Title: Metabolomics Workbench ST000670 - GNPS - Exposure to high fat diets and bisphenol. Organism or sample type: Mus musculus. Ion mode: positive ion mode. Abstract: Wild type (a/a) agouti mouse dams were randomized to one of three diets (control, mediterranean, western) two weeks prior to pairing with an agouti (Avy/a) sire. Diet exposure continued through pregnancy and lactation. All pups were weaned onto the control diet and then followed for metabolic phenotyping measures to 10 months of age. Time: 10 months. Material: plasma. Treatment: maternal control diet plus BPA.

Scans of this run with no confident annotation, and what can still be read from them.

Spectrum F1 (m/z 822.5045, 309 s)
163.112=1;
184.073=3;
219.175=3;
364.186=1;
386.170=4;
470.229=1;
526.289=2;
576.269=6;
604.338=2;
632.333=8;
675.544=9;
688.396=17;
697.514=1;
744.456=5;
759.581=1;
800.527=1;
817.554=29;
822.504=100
Ion formula probably C48H69N3NaO7+. This ion alone may not settle the call.
Peak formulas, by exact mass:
- 822.504 precursor
- 744.456 C42H63N3NaO7+ loss of C6H6
- 219.175 C15H23O+
- 184.073 C10H11NNaO+

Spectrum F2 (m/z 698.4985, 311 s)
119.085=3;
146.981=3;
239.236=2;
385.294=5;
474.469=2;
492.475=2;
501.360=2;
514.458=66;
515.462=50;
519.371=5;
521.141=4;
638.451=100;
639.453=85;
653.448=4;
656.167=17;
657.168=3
Formula candidates: C42H68NO7+, score 0.17.

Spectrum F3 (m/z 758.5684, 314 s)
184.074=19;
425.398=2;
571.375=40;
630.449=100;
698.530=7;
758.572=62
Ion C42H81NO8P+, likely [M+H]+ of C42H80NO8P; structure open. Class: Glycerophospholipids.
Peak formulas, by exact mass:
- 758.572 precursor
- 630.449 C34H65NO7P+
- 571.375 C31H56O7P+
- 184.074 C5H15NO4P+
